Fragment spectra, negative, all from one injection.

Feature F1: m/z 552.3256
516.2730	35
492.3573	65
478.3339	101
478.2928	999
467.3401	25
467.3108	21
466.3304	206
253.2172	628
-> Candidate ion formulas, none certain: C32H46N3O3S- (89% of fragment height). It comes off at 3.2 min. CE 30.

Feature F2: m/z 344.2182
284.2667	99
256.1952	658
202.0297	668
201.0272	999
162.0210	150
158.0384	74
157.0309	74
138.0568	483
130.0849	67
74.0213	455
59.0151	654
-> Composition C16H30N3O5-; not identified further. A better scan would help confirm this. Some main peaks are unassigned, so the spectrum may be mixed. The spectrum may be mixed. It comes off at 3.2 min. CE 30.

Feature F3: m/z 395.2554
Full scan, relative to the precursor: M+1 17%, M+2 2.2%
395.2567	424 (precursor)
329.1937	39
274.9386	133
145.0134	167
96.9714	84
78.9589	999 (O3P-)
-> C19H40O6P-; most likely C19H41O6P as [M-H]-. No structure assigned. Class: Glycerophospholipids. Confidence 0.95. It comes off at 3.2 min. CE 30.

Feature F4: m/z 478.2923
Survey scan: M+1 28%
478.2956	135 (precursor)
281.2472	999 (C18H33O2-)
196.0360	57
-> Tentatively the lipid LPE 18:1 (C23H46NO7P, [M-H]-). Confidence 0.56. It comes off at 3.2 min. CE 30.

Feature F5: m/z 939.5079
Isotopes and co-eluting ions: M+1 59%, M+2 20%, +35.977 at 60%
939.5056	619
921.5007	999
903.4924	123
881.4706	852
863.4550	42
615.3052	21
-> Losses from the precursor: H2O to 921.5007, 2 H2O to 903.4924. It comes off at 3.2 min. CE 30.

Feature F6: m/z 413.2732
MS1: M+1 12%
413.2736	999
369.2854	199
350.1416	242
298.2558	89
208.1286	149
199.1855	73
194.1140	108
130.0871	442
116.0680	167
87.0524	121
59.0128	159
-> Losses from the precursor: CO2 to 369.2854. Small ions: 59.0128 C2H3O2-. It comes off at 3.2 min. CE 30.

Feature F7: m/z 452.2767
391.2650	51
255.2319	999 (C16H31O2-)
196.0382	31
140.0124	42 (C2H7NO4P-)
-> Probably LPE 16:0, C21H44NO7P, as [M-H]-. Confidence 0.77. The spectrum may be mixed. It comes off at 3.2 min. CE 30.

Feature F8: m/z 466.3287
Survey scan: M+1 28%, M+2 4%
466.3310	999 (precursor)
405.2781	50 (C21H42O5P- loss of C2H7NO)
377.2455	12 (C19H38O5P- loss of C4H11NO)
168.0426	6 (C4H11NO4P-)
140.0117	20 (C2H7NO4P-)
78.9594	10 (O3P-)
-> Tentatively the lipid LPE O-18:0 (C23H50NO6P, [M-H]-). Confidence 0.58. It comes off at 3.2 min. CE 30.

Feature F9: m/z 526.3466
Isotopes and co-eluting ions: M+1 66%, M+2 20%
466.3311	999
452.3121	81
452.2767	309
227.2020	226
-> Unassigned. It comes off at 3.2 min. CE 30.

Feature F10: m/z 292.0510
144.9966	999 (C5H5O3S-)
73.0128	965 (C3H5S-)
70.0332	251
61.9909	63
-> C10H14NO7S-; most likely C9H13NO5S as [M+HCOO]-. No structure assigned. Another ion of the same compound would help confirm this. Confidence 0.80. It comes off at 3.2 min. CE 30.

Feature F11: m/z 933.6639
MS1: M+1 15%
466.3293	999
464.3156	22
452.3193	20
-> Tentative composition C46H99N2O12P2-. Another ion of the same compound would help confirm this. Confidence 0.82. It comes off at 3.2 min. CE 30.

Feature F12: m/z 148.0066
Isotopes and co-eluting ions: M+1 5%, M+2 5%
70.0300	999 (C3H4NO- loss of CH2O2S)
43.0187	174 (C2H3O-)
40.0188	168 (C2H2N-)
-> C4H6NO3S-; most likely C4H7NO3S as [M-H]-. No structure assigned. Confidence 0.88. It comes off at 3.2 min. CE 30.

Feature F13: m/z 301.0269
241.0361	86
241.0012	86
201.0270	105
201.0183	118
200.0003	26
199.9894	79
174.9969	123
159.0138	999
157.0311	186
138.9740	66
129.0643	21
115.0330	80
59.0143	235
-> Small ions: 59.0143 C2H3O2-. It comes off at 3.2 min. CE 30.

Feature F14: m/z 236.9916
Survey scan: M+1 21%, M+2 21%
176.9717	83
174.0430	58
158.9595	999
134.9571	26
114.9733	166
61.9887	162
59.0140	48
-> Likely inorganic or metal-containing ion. Confidence 0.80. It comes off at 3.2 min. CE 30.

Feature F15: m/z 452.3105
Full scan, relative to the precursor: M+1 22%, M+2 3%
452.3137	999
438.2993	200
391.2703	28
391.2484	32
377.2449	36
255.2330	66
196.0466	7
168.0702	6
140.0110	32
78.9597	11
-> Candidate ion formulas, none certain: C22H47NO6P- (85% of fragment height); C24H42N3O5- (89% of fragment height). It comes off at 3.2 min. CE 30.

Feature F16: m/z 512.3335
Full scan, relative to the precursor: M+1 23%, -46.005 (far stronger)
512.3352	21 (precursor)
438.2975	999 (C21H45NO6P- loss of C3H6O2)
-> Tentative composition C24H51NO8P-. Another ion of the same compound would help confirm this. Confidence 0.84. It comes off at 3.2 min. CE 30.

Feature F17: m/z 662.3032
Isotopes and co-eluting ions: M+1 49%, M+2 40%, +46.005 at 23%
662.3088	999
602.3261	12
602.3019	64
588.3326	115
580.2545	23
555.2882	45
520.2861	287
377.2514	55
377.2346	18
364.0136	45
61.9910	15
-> Candidate ion formulas, none certain: C34H49NO10P- (95% of fragment height). It comes off at 3.3 min. CE 30.

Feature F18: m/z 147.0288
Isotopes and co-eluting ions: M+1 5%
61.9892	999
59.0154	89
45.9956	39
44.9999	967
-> Tentative composition C5H7O5-. A better scan would help confirm this. Some main peaks are unassigned, so the spectrum may be mixed. It comes off at 3.3 min. CE 30.

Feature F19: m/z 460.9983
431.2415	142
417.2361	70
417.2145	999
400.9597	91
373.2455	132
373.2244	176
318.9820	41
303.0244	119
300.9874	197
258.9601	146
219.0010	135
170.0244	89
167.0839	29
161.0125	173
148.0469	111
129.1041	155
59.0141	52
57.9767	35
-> Small ions: 129.1041 C6H13N2O-, 59.0141 C2H3O2-. The spectrum may be mixed. It comes off at 3.3 min. CE 30.

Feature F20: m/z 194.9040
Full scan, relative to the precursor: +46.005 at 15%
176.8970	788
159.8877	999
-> Likely inorganic or metal-containing ion. Confidence 0.80. It comes off at 3.3 min. CE 30.

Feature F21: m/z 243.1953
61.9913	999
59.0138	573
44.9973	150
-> Composition C14H27O3-; not identified further. Some main peaks are unassigned, so the spectrum may be mixed. The spectrum may be mixed. It comes off at 3.3 min. CE 30.

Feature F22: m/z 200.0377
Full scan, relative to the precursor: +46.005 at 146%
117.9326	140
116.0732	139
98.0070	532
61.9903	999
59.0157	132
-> Tentative composition C8H10NO3S-. Some main peaks are unassigned, so the spectrum may be mixed. It comes off at 3.3 min. CE 30.

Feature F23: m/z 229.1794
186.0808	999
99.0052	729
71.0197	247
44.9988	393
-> Tentative composition C13H25O3-. A better scan would help confirm this. Some main peaks are unassigned, so the spectrum may be mixed. The spectrum may be mixed. It comes off at 3.3 min. CE 30.

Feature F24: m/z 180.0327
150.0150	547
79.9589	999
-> Tentative composition C5H10NO4S-. A better scan would help confirm this. Some main peaks are unassigned, so the spectrum may be mixed. It comes off at 3.4 min. CE 30.

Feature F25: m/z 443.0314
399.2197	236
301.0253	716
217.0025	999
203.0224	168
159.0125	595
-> Not annotated. The spectrum may be mixed. It comes off at 3.4 min. CE 30.

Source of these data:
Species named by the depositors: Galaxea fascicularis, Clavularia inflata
Acquired on: ABI Sciex 6600 TripleTOF
Method: HILIC, negative mode
Time: 72 h
Material: whole coral holobiont
Treatment: control (27 °C)
Sample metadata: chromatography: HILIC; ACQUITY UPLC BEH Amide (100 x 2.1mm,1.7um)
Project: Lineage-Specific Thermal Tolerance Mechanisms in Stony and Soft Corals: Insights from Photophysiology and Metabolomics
